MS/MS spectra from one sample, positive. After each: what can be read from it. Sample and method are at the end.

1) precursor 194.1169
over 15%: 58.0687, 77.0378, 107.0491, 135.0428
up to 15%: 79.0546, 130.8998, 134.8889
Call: Ion formula C11H16NO2+; adduct and structure open. Confidence 1.00. RT 21.6 min.
Fragment ions: 107.0491: C7H7O+ (loss of C4H9NO) | 79.0546: C6H7+ (loss of C5H9NO2) | 77.0378: C6H5+ (loss of C5H11NO2)
Candidates for C11H16NO2 [M]+, with the chance of each: (4-carboxyphenyl)methyl-trimethylazanium, C[N+](C)(C)Cc1ccc(C(=O)O)cc1, p=12% | C[N+](C)(C)CC(=O)c1ccc(O)cc1 (in silico), p=5% | other, p=83%

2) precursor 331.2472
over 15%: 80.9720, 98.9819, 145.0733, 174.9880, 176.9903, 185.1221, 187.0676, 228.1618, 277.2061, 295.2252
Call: Losses from the precursor: 2 H2O to 295.2252. RT 21.8 min.

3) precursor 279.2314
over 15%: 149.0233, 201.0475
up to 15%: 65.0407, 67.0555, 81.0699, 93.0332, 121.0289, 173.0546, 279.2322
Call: By mass alone: 81.0699 C6H9+, 67.0555 C5H7+. RT 21.8 min.

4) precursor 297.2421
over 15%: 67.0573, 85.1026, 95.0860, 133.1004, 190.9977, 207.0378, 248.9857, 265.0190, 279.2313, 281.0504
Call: Ion formula probably C18H33O3+. This spectrum alone may not be enough to confirm it. Much of the strong signal is not assigned to this ion. RT 21.8 min.

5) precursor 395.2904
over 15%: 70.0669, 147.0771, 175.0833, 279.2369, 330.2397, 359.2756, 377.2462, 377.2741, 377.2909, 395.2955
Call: No annotation. RT 21.8 min.

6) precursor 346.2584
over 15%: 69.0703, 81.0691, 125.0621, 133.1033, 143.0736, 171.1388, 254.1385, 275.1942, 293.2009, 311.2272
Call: Ion formula probably C18H36NO5+. Much of the strong signal is not assigned to this ion. RT 21.8 min.

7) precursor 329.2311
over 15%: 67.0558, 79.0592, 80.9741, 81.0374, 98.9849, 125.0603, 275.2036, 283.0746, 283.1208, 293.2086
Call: C18H33O5+; most likely C18H32O5 as [M+H]+. No structure assigned. Much of the strong signal is not assigned to this ion. RT 21.8 min.

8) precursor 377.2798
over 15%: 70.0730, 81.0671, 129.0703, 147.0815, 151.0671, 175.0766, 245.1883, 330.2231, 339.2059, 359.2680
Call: Ion formula probably C22H37N2O3+. RT 21.8 min.

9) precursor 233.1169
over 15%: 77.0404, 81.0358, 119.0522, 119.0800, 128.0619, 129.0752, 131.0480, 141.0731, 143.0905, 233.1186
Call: C14H17O3+; most likely C14H16O3 as [M+H]+. No structure assigned. Much of the strong signal is not assigned to this ion. RT 21.9 min.

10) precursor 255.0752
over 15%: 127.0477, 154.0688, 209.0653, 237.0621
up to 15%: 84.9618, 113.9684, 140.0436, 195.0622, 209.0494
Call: C14H11N2O3+; most likely C14H10N2O3 as [M+H]+. No structure assigned. Much of the strong signal is not assigned to this ion. RT 22.1 min.

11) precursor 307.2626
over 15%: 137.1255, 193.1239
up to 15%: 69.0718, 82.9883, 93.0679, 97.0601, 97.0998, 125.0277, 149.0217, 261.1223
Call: C20H35O2+; most likely C20H34O2 as [M+H]+. No structure assigned. Confidence 0.72. RT 22.1 min.
Fragment ions: 193.1239: C12H17O2+ (loss of C8H18)

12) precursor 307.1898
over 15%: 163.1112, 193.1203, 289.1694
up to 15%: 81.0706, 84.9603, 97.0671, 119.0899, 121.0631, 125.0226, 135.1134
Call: Ion formula probably C18H27O4+. Much of the strong signal is not assigned to this ion. RT 22.2 min.

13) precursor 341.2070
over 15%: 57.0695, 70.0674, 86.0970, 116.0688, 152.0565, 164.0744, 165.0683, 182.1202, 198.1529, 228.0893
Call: Ion formula C17H29N2O5+; adduct and structure open. This scan alone may not settle the call. RT 22.2 min.

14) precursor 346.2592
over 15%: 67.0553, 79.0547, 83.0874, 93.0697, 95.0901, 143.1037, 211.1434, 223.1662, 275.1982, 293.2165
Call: Ion formula probably C18H36NO5+. This spectrum alone may not be enough to confirm it. Much of the strong signal is not assigned to this ion. RT 22.2 min.

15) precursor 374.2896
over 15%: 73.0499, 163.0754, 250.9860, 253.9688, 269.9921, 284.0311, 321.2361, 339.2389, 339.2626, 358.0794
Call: Ion formula probably C20H40NO5+. Much of the strong signal is not assigned to this ion. RT 22.2 min.

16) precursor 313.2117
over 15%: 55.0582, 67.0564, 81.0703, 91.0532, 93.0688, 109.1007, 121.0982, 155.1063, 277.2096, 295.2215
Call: By mass alone: 81.0703 C6H9+. RT 22.3 min.

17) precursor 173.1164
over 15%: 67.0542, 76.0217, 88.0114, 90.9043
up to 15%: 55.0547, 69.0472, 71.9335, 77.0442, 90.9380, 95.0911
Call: By mass alone: 67.0542 C5H7+, 55.0547 C4H7+. RT 22.3 min.

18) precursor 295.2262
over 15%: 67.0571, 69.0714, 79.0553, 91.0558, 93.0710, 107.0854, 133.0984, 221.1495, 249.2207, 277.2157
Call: Losses from the precursor: H2O to 277.2157, CH2O2 to 249.2207. By mass alone: 107.0854 C8H11+, 93.0710 C7H9+, 79.0553 C6H7+. RT 22.3 min.

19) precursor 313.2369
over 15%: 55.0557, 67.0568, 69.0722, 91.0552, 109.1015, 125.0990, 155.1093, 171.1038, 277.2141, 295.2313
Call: Ion formula C18H33O4+; adduct and structure open. Much of the strong signal is not assigned to this ion. RT 22.3 min.

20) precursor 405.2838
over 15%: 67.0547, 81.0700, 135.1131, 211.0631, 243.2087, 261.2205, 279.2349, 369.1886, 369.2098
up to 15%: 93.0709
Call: By mass alone: 93.0709 C7H9+, 81.0700 C6H9+, 67.0547 C5H7+. RT 22.3 min.

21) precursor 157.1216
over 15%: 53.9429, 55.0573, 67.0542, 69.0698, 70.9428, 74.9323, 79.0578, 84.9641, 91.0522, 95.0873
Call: C9H17O2+; most likely C9H16O2 as [M+H]+. No structure assigned. Much of the strong signal is not assigned to this ion. RT 22.3 min.

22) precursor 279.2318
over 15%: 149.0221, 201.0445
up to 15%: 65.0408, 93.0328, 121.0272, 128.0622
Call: Ion formula probably C18H31O2+. This spectrum alone may not be enough to confirm it. Much of the strong signal is not assigned to this ion. RT 22.3 min.

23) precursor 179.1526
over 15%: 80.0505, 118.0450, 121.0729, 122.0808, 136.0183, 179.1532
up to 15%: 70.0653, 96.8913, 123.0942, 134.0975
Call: By mass alone: 122.0808 C4H12NO3+, 70.0653 C4H8N+. RT 22.4 min.

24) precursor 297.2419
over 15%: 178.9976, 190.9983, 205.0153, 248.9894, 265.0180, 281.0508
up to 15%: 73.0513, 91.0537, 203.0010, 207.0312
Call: Reads as siloxane background ion. Confidence 0.95. RT 22.4 min.

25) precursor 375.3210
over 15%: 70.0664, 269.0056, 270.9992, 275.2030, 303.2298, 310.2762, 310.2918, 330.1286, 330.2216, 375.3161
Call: By mass alone: 70.0664 C4H8N+. RT 22.4 min.

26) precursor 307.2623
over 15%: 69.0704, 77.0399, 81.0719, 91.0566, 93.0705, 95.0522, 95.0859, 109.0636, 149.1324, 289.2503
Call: Ion formula C20H35O2+; adduct and structure open. RT 22.5 min.

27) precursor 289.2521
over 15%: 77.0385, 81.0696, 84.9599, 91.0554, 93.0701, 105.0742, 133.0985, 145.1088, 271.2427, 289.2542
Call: Ion formula C20H33O+; adduct and structure open. RT 22.5 min.

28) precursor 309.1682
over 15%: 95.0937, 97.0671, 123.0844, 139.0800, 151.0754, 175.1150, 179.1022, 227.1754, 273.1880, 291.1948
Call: Ion formula probably C17H25O5+. This spectrum alone may not be enough to confirm it. Much of the strong signal is not assigned to this ion. RT 22.5 min.

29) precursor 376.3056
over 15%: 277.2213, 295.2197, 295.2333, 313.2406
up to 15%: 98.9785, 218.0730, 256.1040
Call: Ion formula probably C20H42NO5+. This spectrum alone may not be enough to confirm it. RT 22.5 min.

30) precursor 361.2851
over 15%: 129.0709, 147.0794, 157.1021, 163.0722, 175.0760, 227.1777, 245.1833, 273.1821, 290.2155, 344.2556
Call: By mass alone: 157.1021 C12H13+, 129.0709 C10H9+. RT 22.5 min.

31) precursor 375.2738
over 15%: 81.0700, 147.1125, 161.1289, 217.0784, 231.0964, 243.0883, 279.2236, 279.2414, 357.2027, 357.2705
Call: Ion formula C20H39O6+; adduct and structure open. Another ion of the same compound would help confirm this. Much of the strong signal is not assigned to this ion. RT 22.6 min.

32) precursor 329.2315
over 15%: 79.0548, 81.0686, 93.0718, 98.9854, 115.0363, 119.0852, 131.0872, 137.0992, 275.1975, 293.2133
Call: C18H33O5+; most likely C18H32O5 as [M+H]+. No structure assigned. Much of the strong signal is not assigned to this ion. RT 22.6 min.

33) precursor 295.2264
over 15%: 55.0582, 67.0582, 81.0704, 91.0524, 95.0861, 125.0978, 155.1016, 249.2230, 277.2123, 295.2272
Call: Ion formula C18H31O3+; adduct and structure open. Much of the strong signal is not assigned to this ion. RT 22.6 min.

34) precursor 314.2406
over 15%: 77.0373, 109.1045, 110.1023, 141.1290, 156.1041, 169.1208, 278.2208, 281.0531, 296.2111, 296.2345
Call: Ion formula probably C18H33O4+. What was isolated is the M+1 isotope of that ion. RT 22.6 min.

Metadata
Source given for the study: vinegar
Instrument: Agilent 5977B,  TripleTOF5600
Material: commercial vinegar
Project: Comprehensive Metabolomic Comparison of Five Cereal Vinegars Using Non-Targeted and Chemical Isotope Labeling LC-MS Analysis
Tags: GC-MS, LC-MS
